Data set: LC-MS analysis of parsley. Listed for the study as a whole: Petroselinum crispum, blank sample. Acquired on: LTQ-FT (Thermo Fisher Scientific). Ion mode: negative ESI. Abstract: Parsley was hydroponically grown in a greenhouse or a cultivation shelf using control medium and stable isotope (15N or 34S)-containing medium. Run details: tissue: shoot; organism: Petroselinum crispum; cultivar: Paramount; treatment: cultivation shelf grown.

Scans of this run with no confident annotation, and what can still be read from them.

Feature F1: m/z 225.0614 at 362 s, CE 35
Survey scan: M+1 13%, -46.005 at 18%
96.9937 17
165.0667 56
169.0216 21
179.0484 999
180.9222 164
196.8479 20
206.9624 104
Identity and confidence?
Ion formula probably C7H13O8-. Some main peaks are unassigned, so the spectrum may be mixed.

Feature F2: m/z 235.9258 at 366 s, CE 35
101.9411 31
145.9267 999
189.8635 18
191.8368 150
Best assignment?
Reads as inorganic or metal-containing ion. (p = 0.65)

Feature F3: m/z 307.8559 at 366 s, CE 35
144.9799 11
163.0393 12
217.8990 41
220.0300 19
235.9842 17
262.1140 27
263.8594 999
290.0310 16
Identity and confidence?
Reads as inorganic or metal-containing ion. (p = 0.65)

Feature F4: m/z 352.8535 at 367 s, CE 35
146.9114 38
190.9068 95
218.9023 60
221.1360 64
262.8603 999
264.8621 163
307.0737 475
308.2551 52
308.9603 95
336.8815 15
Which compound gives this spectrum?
Reads as inorganic or metal-containing ion. (p = 0.65)

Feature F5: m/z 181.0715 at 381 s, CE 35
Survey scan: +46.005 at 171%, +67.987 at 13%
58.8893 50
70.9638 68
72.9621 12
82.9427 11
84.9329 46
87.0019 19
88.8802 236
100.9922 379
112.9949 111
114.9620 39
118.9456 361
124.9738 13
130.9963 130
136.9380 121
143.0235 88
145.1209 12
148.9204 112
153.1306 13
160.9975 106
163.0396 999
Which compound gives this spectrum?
Ion formula probably C6H13O6-. Some main peaks are unassigned, so the spectrum may be mixed.

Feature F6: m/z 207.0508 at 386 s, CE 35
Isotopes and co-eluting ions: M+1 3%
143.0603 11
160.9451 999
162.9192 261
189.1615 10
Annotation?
The ion is C7H11O7-. A better scan would help confirm this. Some main peaks are unassigned, so the spectrum may be mixed.

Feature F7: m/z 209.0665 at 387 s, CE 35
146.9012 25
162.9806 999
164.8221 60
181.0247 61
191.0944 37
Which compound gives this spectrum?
Ion formula probably C7H13O7-. A better scan would help confirm this. Some main peaks are unassigned, so the spectrum may be mixed.

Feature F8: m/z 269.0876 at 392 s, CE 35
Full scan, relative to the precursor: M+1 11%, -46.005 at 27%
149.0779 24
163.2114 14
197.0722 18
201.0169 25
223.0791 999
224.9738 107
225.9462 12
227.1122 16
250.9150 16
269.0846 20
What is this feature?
The ion is C9H17O9-. A better scan would help confirm this.

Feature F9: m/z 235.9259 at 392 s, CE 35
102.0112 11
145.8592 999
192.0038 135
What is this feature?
Reads as inorganic or metal-containing ion. A better scan would help confirm this. (p = 0.78)

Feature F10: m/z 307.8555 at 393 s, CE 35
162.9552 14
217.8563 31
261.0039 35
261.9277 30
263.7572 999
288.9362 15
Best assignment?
Reads as inorganic or metal-containing ion. (p = 0.65)

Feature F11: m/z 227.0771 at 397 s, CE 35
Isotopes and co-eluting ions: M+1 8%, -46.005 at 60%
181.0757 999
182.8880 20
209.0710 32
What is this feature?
Ion formula probably C7H15O8-. Some main peaks are unassigned, so the spectrum may be mixed.

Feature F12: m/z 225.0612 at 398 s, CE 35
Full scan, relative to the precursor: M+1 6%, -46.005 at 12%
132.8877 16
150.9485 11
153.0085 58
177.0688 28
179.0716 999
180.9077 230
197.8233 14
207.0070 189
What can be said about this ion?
Ion formula probably C7H13O8-. A better scan would help confirm this. Some main peaks are unassigned, so the spectrum may be mixed.

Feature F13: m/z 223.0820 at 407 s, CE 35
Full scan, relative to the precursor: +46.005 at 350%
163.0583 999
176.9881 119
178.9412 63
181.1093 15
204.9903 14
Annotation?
Ion formula probably C8H15O7-. Some main peaks are unassigned, so the spectrum may be mixed.

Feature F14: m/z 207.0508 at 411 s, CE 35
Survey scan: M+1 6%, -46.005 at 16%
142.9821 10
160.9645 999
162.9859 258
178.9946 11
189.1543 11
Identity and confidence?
Ion formula probably C7H11O7-. A better scan would help confirm this. Some main peaks are unassigned, so the spectrum may be mixed.

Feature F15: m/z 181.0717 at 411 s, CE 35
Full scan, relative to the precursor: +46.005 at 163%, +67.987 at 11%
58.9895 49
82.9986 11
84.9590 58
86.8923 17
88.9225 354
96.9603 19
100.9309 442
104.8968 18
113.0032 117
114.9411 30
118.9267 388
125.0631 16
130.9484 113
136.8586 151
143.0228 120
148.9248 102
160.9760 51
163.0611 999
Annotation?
[M-H]- of C6H14O6; probably Mannitol, OCC(O)C(O)C(O)C(O)CO or a near isomer. Some main peaks are unassigned, so the spectrum may be mixed.

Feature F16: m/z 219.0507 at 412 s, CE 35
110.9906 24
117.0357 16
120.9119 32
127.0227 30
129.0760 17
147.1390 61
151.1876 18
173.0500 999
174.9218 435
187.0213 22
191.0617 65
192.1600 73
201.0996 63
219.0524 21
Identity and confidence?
Ion formula probably C8H11O7-. Some main peaks are unassigned, so the spectrum may be mixed.

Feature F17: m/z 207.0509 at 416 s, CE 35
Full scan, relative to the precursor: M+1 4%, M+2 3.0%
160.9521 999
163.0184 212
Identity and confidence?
Ion formula probably C7H11O7-. A better scan would help confirm this. Some main peaks are unassigned, so the spectrum may be mixed.

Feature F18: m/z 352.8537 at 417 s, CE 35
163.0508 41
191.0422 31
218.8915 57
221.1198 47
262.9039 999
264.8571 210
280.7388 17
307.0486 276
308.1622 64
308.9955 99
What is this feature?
Reads as inorganic or metal-containing ion. A better scan would help confirm this. (p = 0.78)

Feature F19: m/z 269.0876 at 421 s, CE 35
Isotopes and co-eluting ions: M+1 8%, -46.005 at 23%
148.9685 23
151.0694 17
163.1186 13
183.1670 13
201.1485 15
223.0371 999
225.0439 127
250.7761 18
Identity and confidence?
Ion formula probably C9H17O9-. Another ion of the same compound would help confirm this. Some main peaks are unassigned, so the spectrum may be mixed.
